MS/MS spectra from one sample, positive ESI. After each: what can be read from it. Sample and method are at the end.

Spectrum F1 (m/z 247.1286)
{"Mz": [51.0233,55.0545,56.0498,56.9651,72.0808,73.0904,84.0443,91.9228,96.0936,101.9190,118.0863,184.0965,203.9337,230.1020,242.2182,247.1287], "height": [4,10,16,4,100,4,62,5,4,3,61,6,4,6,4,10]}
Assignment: [M+H]+ of C10H18N2O5; best candidate, uncertain: gamma-glutamylvaline, CC(C)C(NC(=O)CCC(N)C(=O)O)C(=O)O. Likely class: Carboxylic acids and derivatives. Observed at 2.7 min.
Possible structures for C10H18N2O5 [M+H]+ (probability): 0.70 gamma-glutamylvaline, CC(C)C(NC(=O)CCC(N)C(=O)O)C(=O)O; 0.04 2-amino-5-[[(1S)-1-carboxybutyl]amino]-5-oxopentanoic acid, CCCC(NC(=O)CCC(N)C(=O)O)C(=O)O; 0.26 other
Fragment ions: 247.1287 C10H19N2O5+ precursor; 230.1020 C10H16NO5+; 184.0965 C9H14NO3+; 118.0863 C5H12NO2+; 84.0443 C4H6NO+; 72.0808 C4H10N+; 56.0498 C3H6N+; 55.0545 C4H7+

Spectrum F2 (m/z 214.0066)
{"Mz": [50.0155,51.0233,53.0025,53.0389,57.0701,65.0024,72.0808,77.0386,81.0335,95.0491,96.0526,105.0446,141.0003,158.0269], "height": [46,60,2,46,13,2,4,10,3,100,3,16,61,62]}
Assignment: No formula scored well. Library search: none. Observed at 2.7 min.

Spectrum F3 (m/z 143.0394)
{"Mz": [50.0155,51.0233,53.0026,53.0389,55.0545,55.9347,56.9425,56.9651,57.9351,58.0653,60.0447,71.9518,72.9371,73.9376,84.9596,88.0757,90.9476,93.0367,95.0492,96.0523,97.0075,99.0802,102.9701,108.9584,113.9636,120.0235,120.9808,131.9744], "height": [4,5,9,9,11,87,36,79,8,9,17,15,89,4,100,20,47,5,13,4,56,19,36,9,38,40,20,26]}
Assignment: By mass alone: 95.0492 C6H7O+, 53.0389 C4H5+, 51.0233 C4H3+. No formula scored well. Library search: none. Observed at 2.8 min.

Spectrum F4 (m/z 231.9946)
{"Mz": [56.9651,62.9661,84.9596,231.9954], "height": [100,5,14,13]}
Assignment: Reads as inorganic or metal-containing ion. A better scan would help confirm this. Observed at 2.8 min.

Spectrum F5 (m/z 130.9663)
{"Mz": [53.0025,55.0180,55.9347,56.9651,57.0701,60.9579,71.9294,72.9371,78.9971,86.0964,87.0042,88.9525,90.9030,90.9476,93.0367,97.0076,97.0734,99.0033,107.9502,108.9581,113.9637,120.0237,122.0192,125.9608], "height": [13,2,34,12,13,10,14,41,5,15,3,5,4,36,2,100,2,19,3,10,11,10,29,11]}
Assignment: Reads as iron adduct ion (FeC2H5NO2+). Observed at 2.8 min.

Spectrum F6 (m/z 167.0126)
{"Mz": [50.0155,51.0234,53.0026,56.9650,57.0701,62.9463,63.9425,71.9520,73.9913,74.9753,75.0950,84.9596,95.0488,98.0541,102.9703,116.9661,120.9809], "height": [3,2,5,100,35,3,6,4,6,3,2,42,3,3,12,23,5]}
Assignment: Reads as inorganic or metal-containing ion. Observed at 2.8 min.

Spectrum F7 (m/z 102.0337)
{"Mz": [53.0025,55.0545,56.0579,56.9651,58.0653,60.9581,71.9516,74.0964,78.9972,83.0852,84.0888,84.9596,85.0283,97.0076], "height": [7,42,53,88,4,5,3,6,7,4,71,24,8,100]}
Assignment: Best ion formula, uncertain: C7H4N+. This ion alone may not settle the call. Much of the strong signal is not assigned to this ion. Observed at 2.8 min.

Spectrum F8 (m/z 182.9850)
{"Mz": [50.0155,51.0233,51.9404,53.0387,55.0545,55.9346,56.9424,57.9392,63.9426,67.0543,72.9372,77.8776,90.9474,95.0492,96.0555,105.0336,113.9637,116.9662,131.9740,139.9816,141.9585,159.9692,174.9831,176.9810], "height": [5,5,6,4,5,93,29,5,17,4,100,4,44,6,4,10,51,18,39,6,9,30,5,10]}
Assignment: Reads as inorganic or metal-containing ion. Observed at 2.8 min.

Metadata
Species: Homo sapiens
Instrument: Q Exactive
Study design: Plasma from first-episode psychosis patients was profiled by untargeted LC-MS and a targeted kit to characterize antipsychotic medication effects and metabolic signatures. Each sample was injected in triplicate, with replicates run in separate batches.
Clinical group: first episode psychosis
Material: plasma
Study: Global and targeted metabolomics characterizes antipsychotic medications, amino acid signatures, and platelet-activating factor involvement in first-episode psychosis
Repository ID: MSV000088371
